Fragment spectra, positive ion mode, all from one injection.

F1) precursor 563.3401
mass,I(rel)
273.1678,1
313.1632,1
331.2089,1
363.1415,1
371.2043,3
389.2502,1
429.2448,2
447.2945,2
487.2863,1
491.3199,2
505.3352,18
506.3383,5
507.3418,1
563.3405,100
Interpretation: C26H52NaO11+; most likely C26H52O11 as [M+Na]+. No structure assigned. tR 13.3 min.
Ranked candidates for C26H52O11 [M+Na]+: CC(O)COC(C)COC(C)COC(C)COC(C)COC(C)COC(C)COC(C)COCC(=O)O (in silico): 9% | CC(CO)OCC(C)OCC(C)OCC(C)OCC(C)OCC(C)OCC(C)OCC(C)OCC(=O)O (in silico): 6% | none of these: 85%
Peak assignments: 563.3405 C26H52NaO11+ precursor | 505.3352 C24H50NaO9+ (loss of C2H2O2) | 487.2863 C23H44NaO9+ (loss of C3H8O2) | 447.2945 C23H43O8+ | 429.2448 C20H38NaO8+ | 389.2502 C18H38NaO7+ | 371.2043 C17H32NaO7+ | 331.2089 C15H32NaO6+ | 313.1632 C14H26NaO6+

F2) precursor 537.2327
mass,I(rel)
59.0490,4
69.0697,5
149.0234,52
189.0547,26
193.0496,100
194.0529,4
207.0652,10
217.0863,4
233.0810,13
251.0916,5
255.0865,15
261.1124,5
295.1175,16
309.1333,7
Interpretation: Best ion formula, uncertain: C27H37O11+. tR 14.4 min.
Peak assignments: 309.1333 C16H21O6+ | 295.1175 C15H19O6+ | 261.1124 C15H17O4+ | 255.0865 C12H15O6+ | 251.0916 C13H15O5+ | 233.0810 C13H13O4+ | 217.0863 C13H13O3+ | 207.0652 C11H11O4+ | 193.0496 C10H9O4+ | 189.0547 C11H9O3+ | 149.0234 C8H5O3+ | 69.0697 C5H9+

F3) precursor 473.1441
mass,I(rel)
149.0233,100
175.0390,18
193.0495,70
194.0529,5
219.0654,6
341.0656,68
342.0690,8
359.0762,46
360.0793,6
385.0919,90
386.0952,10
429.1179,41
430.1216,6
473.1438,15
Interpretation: [M+H]+ of C24H24O10; a weak lead is O=C1OCCOCCOC(=O)c2cccc(c2)C(=O)OCCOCCOC(=O)c2cccc1c2 or something close to it. Class: Carboxylic acids and derivatives. tR 14.1 min.
Ranked candidates for C24H24O10 [M+H]+: O=C1OCCOCCOC(=O)c2ccc(cc2)C(=O)OCCOCCOC(=O)c2ccc1cc2: 30% | O=C1OCCOCCOC(=O)c2cccc(c2)C(=O)OCCOCCOC(=O)c2cccc1c2: 10% | O=C1OCCOCCOC(=O)c2ccccc2C(=O)OCCOCCOC(=O)c2ccccc21: 5% | none of these: 55%
Peak assignments: 473.1438 C24H25O10+ precursor | 429.1179 C22H21O9+ (loss of C2H4O) | 385.0919 C20H17O8+ (loss of C4H8O2) | 359.0762 C18H15O8+ | 341.0656 C18H13O7+ | 219.0654 C12H11O4+ | 193.0495 C10H9O4+ | 175.0390 C10H7O3+ | 149.0233 C8H5O3+

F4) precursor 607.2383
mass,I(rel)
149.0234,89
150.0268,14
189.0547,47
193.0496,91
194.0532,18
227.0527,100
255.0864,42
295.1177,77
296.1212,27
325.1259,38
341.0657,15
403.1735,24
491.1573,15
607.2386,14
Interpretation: Best ion formula, uncertain: C28H40NaO13+. This scan alone may not settle the call. tR 14.2 min.
Peak assignments: 607.2386 C28H40NaO13+ precursor | 403.1735 C20H28NaO7+ | 325.1259 C14H22NaO7+ | 295.1177 C15H19O6+ | 255.0864 C12H15O6+ | 227.0527 C8H12NaO6+ | 193.0496 C10H9O4+ | 189.0547 C11H9O3+ | 149.0234 C8H5O3+

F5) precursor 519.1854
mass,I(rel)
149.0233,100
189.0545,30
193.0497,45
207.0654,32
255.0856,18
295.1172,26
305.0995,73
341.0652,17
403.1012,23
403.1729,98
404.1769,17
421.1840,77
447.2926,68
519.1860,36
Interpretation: Best ion formula, uncertain: C24H32NaO11+. This scan alone may not settle the call. tR 13.8 min.
Peak assignments: 519.1860 C24H32NaO11+ precursor | 421.1840 C20H30NaO8+ (loss of C4H2O3) | 403.1729 C20H28NaO7+ | 403.1012 C18H20NaO9+ | 305.0995 C14H18NaO6+ | 295.1172 C15H19O6+ | 255.0856 C12H15O6+ | 207.0654 C11H11O4+ | 193.0497 C10H9O4+ | 189.0545 C11H9O3+ | 149.0233 C8H5O3+

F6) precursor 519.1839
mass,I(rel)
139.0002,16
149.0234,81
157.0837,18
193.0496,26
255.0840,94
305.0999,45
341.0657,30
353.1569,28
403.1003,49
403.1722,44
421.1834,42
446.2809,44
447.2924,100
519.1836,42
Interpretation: C24H32NaO11+; most likely C24H32O11 as [M+Na]+. No structure assigned. Class: Carboxylic acids and derivatives. This scan alone may not settle the call. tR 13.7 min.
Peak assignments: 519.1836 C24H32NaO11+ precursor | 421.1834 C20H30NaO8+ (loss of C4H2O3) | 403.1722 C20H28NaO7+ | 403.1003 C18H20NaO9+ | 353.1569 C16H26NaO7+ | 305.0999 C14H18NaO6+ | 255.0840 C10H16NaO6+ | 193.0496 C10H9O4+ | 157.0837 C6H14NaO3+ | 149.0234 C8H5O3+ | 139.0002 C4H4NaO4+

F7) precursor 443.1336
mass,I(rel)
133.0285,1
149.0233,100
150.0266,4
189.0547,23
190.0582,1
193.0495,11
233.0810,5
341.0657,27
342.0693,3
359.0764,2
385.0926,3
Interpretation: Best ion formula, uncertain: C23H23O9+. tR 14.0 min.
Peak assignments: 341.0657 C18H13O7+ | 233.0810 C13H13O4+ | 193.0495 C10H9O4+ | 189.0547 C11H9O3+ | 149.0233 C8H5O3+

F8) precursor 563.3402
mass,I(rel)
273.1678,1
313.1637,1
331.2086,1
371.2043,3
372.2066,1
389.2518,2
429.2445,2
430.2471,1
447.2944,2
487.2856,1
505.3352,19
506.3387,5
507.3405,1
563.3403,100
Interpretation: C26H52NaO11+; most likely C26H52O11 as [M+Na]+. No structure assigned. tR 13.5 min.
Ranked candidates for C26H52O11 [M+Na]+: CC(O)COC(C)COC(C)COC(C)COC(C)COC(C)COC(C)COC(C)COCC(=O)O (in silico): 9% | CC(CO)OCC(C)OCC(C)OCC(C)OCC(C)OCC(C)OCC(C)OCC(C)OCC(=O)O (in silico): 6% | none of these: 85%
Peak assignments: 563.3403 C26H52NaO11+ precursor | 505.3352 C24H50NaO9+ (loss of C2H2O2) | 447.2944 C23H43O8+ | 429.2445 C20H38NaO8+ | 389.2518 C18H38NaO7+ | 371.2043 C17H32NaO7+ | 331.2086 C15H32NaO6+

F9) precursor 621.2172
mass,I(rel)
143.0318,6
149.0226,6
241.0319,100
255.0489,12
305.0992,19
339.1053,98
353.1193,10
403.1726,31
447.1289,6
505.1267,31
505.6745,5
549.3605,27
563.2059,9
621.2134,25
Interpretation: Best ion formula, uncertain: C28H38NaO14+. This scan alone may not settle the call. tR 14.3 min.
Peak assignments: 621.2134 C28H38NaO14+ precursor | 447.1289 C22H23O10+ | 403.1726 C20H28NaO7+ | 339.1053 C14H20NaO8+ | 305.0992 C14H18NaO6+ | 241.0319 C8H10NaO7+ | 149.0226 C8H5O3+ | 143.0318 C4H8NaO4+

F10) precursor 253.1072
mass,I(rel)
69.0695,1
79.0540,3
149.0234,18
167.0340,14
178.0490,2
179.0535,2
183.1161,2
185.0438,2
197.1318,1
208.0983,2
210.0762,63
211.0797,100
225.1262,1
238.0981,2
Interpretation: Composition C13H17O5+; not identified further. This scan alone may not settle the call. Some main peaks are unassigned, so the spectrum may be mixed. tR 13.9 min.

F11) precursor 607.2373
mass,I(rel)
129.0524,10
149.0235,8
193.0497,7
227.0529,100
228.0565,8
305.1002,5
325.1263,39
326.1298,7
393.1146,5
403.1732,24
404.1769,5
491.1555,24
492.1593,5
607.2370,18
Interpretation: Best ion formula, uncertain: C28H40NaO13+. This scan alone may not settle the call. tR 14.0 min.
Peak assignments: 607.2370 C28H40NaO13+ precursor | 403.1732 C20H28NaO7+ | 393.1146 C17H22NaO9+ | 325.1263 C14H22NaO7+ | 305.1002 C14H18NaO6+ | 227.0529 C8H12NaO6+ | 193.0497 C10H9O4+ | 149.0235 C8H5O3+ | 129.0524 C4H10NaO3+

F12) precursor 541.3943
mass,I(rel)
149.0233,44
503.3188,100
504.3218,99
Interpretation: Composition C27H57O10+; not identified further. This scan alone may not settle the call. tR 14.4 min.

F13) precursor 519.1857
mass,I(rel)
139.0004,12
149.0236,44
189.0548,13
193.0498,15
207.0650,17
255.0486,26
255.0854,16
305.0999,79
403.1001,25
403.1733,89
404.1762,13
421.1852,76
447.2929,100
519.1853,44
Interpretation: Best ion formula, uncertain: C24H32NaO11+. This scan alone may not settle the call. tR 13.8 min.
Peak assignments: 519.1853 C24H32NaO11+ precursor | 421.1852 C22H29O8+ (loss of C2H3NaO3) | 403.1733 C20H28NaO7+ | 403.1001 C18H20NaO9+ | 305.0999 C14H18NaO6+ | 255.0854 C12H15O6+ | 207.0650 C11H11O4+ | 193.0498 C10H9O4+ | 189.0548 C11H9O3+ | 149.0236 C8H5O3+ | 139.0004 C4H4NaO4+

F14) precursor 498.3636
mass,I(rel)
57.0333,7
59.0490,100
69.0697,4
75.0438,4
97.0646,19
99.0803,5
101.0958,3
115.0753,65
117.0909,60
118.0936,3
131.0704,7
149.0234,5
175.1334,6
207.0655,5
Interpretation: C24H52NO9+; most likely C24H48O9 as [M+NH4]+. No structure assigned. Class: Organooxygen compounds. tR 13.3 min.
Peak assignments: 207.0655 C11H11O4+ | 175.1334 C9H19O3+ | 149.0234 C8H5O3+ | 131.0704 C6H11O3+ | 117.0909 C6H13O2+ | 115.0753 C6H11O2+ | 99.0803 C6H11O+ | 97.0646 C6H9O+ | 75.0438 C3H7O2+ | 59.0490 C3H7O+ | 57.0333 C3H5O+

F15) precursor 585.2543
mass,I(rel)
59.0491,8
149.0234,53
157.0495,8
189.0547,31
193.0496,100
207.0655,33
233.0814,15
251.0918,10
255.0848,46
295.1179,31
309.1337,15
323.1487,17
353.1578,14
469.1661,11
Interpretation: Best ion formula, uncertain: C28H41O13+. This ion alone may not settle the call. tR 13.7 min.
Peak assignments: 323.1487 C17H23O6+ | 309.1337 C16H21O6+ | 295.1179 C15H19O6+ | 251.0918 C13H15O5+ | 233.0814 C13H13O4+ | 207.0655 C11H11O4+ | 193.0496 C10H9O4+ | 189.0547 C11H9O3+ | 157.0495 C7H9O4+ | 149.0234 C8H5O3+ | 59.0491 C3H7O+

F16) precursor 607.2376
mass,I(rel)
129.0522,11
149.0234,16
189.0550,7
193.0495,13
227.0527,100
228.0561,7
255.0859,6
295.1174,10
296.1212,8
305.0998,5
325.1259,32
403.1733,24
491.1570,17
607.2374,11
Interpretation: Best ion formula, uncertain: C28H40NaO13+. This scan alone may not settle the call. tR 14.2 min.
Peak assignments: 607.2374 C28H40NaO13+ precursor | 403.1733 C20H28NaO7+ | 325.1259 C14H22NaO7+ | 305.0998 C14H18NaO6+ | 295.1174 C15H19O6+ | 255.0859 C12H15O6+ | 227.0527 C8H12NaO6+ | 193.0495 C10H9O4+ | 189.0550 C11H9O3+ | 149.0234 C8H5O3+ | 129.0522 C4H10NaO3+

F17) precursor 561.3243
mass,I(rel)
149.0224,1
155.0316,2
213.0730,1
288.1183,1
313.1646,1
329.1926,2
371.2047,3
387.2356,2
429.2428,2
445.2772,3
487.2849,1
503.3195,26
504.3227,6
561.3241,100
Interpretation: C26H50NaO11+; most likely C26H50O11 as [M+Na]+. No structure assigned. tR 13.8 min.
Peak assignments: 561.3241 C26H50NaO11+ precursor | 503.3195 C24H48NaO9+ (loss of C2H2O2) | 445.2772 C21H42NaO8+ | 387.2356 C18H36NaO7+ | 371.2047 C17H32NaO7+ | 329.1926 C15H30NaO6+ | 213.0730 C8H14NaO5+ | 155.0316 C5H8NaO4+

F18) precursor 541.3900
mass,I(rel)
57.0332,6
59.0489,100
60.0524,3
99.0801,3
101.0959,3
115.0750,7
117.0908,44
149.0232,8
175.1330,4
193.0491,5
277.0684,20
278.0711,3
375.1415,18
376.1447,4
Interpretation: Small ions: 117.0908 C6H13O2+, 115.0750 C6H11O2+, 59.0489 C3H7O+, 57.0332 C3H5O+. Tentative formulas, best first: C34H53O5+ (66% of fragment height). tR 14.1 min.

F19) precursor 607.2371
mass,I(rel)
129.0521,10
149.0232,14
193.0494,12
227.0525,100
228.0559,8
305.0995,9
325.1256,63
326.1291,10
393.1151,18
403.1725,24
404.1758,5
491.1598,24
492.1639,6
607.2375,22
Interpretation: Best ion formula, uncertain: C28H40NaO13+. This scan alone may not settle the call. tR 14.1 min.
Peak assignments: 607.2375 C28H40NaO13+ precursor | 403.1725 C20H28NaO7+ | 393.1151 C17H22NaO9+ | 325.1256 C14H22NaO7+ | 305.0995 C14H18NaO6+ | 227.0525 C8H12NaO6+ | 193.0494 C10H9O4+ | 149.0232 C8H5O3+ | 129.0521 C4H10NaO3+

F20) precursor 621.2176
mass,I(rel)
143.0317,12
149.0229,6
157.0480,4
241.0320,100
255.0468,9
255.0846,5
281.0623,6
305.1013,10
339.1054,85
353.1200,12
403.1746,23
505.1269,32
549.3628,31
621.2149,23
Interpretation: Best ion formula, uncertain: C28H38NaO14+. This scan alone may not settle the call. tR 14.3 min.
Peak assignments: 621.2149 C28H38NaO14+ precursor | 403.1746 C22H27O7+ | 353.1200 C15H22NaO8+ | 339.1054 C14H20NaO8+ | 305.1013 C16H17O6+ | 281.0623 C11H14NaO7+ | 255.0846 C10H16NaO6+ | 255.0468 C9H12NaO7+ | 241.0320 C8H10NaO7+ | 157.0480 C5H10NaO4+ | 149.0229 C8H5O3+ | 143.0317 C4H8NaO4+

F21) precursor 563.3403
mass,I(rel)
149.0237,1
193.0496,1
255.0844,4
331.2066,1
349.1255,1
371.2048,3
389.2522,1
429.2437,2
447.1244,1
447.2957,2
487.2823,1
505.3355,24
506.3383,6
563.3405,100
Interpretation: C26H52NaO11+; most likely C26H52O11 as [M+Na]+. No structure assigned. tR 13.6 min.
Ranked candidates for C26H52O11 [M+Na]+: CC(O)COC(C)COC(C)COC(C)COC(C)COC(C)COC(C)COC(C)COCC(=O)O (in silico): 9% | CC(CO)OCC(C)OCC(C)OCC(C)OCC(C)OCC(C)OCC(C)OCC(C)OCC(=O)O (in silico): 6% | none of these: 85%
Peak assignments: 563.3405 C26H52NaO11+ precursor | 447.2957 C23H43O8+ | 371.2048 C17H32NaO7+ | 193.0496 C10H9O4+

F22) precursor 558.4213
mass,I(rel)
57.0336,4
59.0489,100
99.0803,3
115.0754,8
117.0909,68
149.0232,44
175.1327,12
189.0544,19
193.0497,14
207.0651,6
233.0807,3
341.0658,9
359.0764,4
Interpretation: Likely PPG (9), CC(O)COC(C)COC(C)COC(C)COC(C)COC(C)COC(C)COC(C)COC(C)CO (C27H56O10, [M+NH4]+). Class: Organooxygen compounds. tR 14.0 min.
Ranked candidates for C27H56O10 [M+NH4]+: PPG (9), CC(O)COC(C)COC(C)COC(C)COC(C)COC(C)COC(C)COC(C)COC(C)CO: 86% | none of these: 14%
Peak assignments: 207.0651 C11H11O4+ | 193.0497 C10H9O4+ | 189.0544 C11H9O3+ | 175.1327 C9H19O3+ | 149.0232 C8H5O3+ | 117.0909 C6H13O2+ | 115.0754 C6H11O2+ | 59.0489 C3H7O+

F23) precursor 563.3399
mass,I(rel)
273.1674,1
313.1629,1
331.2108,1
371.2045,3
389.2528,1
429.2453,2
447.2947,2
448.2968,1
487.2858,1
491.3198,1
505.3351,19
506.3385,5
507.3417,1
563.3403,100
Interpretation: C26H52NaO11+; most likely C26H52O11 as [M+Na]+. No structure assigned. tR 13.3 min.
Ranked candidates for C26H52O11 [M+Na]+: CC(O)COC(C)COC(C)COC(C)COC(C)COC(C)COC(C)COC(C)COCC(=O)O (in silico): 9% | CC(CO)OCC(C)OCC(C)OCC(C)OCC(C)OCC(C)OCC(C)OCC(C)OCC(=O)O (in silico): 6% | none of these: 85%
Peak assignments: 563.3403 C26H52NaO11+ precursor | 505.3351 C24H50NaO9+ (loss of C2H2O2) | 447.2947 C23H43O8+ | 429.2453 C20H38NaO8+ | 389.2528 C20H37O7+ | 371.2045 C17H32NaO7+ | 331.2108 C17H31O6+ | 313.1629 C14H26NaO6+ | 273.1674 C12H26NaO5+

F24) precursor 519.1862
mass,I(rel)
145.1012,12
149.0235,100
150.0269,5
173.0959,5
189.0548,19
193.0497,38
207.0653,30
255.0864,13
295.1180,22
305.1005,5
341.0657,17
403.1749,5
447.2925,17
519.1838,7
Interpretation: Best ion formula, uncertain: C26H31O11+. tR 14.0 min.
Peak assignments: 519.1838 C26H31O11+ precursor | 403.1749 C22H27O7+ | 341.0657 C18H13O7+ | 295.1180 C15H19O6+ | 255.0864 C12H15O6+ | 207.0653 C11H11O4+ | 193.0497 C10H9O4+ | 189.0548 C11H9O3+ | 173.0959 C12H13O+ | 149.0235 C8H5O3+ | 145.1012 C11H13+

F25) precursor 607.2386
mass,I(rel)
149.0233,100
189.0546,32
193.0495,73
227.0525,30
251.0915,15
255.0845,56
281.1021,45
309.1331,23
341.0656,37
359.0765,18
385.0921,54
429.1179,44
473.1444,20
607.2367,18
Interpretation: C28H40NaO13+; most likely C28H40O13 as [M+Na]+. No structure assigned. tR 13.6 min.
Peak assignments: 607.2367 C28H40NaO13+ precursor | 309.1331 C16H21O6+ | 281.1021 C14H17O6+ | 255.0845 C10H16NaO6+ | 251.0915 C13H15O5+ | 227.0525 C8H12NaO6+ | 193.0495 C10H9O4+ | 189.0546 C11H9O3+ | 149.0233 C8H5O3+

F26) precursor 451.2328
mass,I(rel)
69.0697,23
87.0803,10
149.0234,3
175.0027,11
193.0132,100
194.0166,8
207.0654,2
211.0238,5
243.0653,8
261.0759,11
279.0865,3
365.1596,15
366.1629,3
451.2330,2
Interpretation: Best ion formula, uncertain: C24H35O8+. tR 14.3 min.
Peak assignments: 451.2330 C24H35O8+ precursor | 365.1596 C19H25O7+ (loss of C5H10O) | 261.0759 C14H13O5+ | 243.0653 C14H11O4+ | 211.0238 C9H7O6+ | 193.0132 C9H5O5+ | 87.0803 C5H11O+ | 69.0697 C5H9+

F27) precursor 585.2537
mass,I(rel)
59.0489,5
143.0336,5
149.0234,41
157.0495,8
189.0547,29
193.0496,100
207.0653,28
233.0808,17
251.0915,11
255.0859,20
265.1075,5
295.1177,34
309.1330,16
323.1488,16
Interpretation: Best ion formula, uncertain: C28H41O13+. This ion alone may not settle the call. tR 13.7 min.
Peak assignments: 323.1488 C17H23O6+ | 309.1330 C16H21O6+ | 295.1177 C15H19O6+ | 265.1075 C14H17O5+ | 255.0859 C12H15O6+ | 251.0915 C13H15O5+ | 233.0808 C13H13O4+ | 207.0653 C11H11O4+ | 193.0496 C10H9O4+ | 189.0547 C11H9O3+ | 157.0495 C7H9O4+ | 149.0234 C8H5O3+ | 143.0336 C6H7O4+ | 59.0489 C3H7O+

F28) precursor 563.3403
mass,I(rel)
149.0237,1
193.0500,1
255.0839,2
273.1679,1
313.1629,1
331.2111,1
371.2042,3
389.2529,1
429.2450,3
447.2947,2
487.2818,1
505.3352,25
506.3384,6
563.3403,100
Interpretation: C26H52NaO11+; most likely C26H52O11 as [M+Na]+. No structure assigned. tR 13.6 min.
Ranked candidates for C26H52O11 [M+Na]+: CC(O)COC(C)COC(C)COC(C)COC(C)COC(C)COC(C)COC(C)COCC(=O)O (in silico): 9% | CC(CO)OCC(C)OCC(C)OCC(C)OCC(C)OCC(C)OCC(C)OCC(C)OCC(=O)O (in silico): 6% | none of these: 85%
Peak assignments: 563.3403 C26H52NaO11+ precursor | 505.3352 C24H50NaO9+ (loss of C2H2O2) | 447.2947 C23H43O8+ | 429.2450 C20H38NaO8+ | 389.2529 C20H37O7+ | 371.2042 C17H32NaO7+ | 331.2111 C17H31O6+

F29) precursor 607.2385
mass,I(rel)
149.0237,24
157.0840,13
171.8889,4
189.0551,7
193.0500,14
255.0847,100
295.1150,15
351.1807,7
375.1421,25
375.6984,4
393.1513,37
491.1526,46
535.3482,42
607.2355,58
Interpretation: Best ion formula, uncertain: C28H40NaO13+. This scan alone may not settle the call. tR 13.4 min.
Peak assignments: 607.2355 C28H40NaO13+ precursor | 491.1526 C22H28NaO11+ | 393.1513 C18H26NaO8+ | 375.1421 C18H24NaO7+ | 351.1807 C19H27O6+ | 295.1150 C13H20NaO6+ | 255.0847 C10H16NaO6+ | 193.0500 C10H9O4+ | 189.0551 C11H9O3+ | 157.0840 C6H14NaO3+ | 149.0237 C8H5O3+

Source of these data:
Source given for the study: environmental samples
Mass spectrometer: Q Exactive
Preparation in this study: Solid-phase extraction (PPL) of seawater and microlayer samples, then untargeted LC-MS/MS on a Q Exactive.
Sample metadata: extract: solid-phase extraction (PPL); material: filter; setting: seaspray mesocosm
Project: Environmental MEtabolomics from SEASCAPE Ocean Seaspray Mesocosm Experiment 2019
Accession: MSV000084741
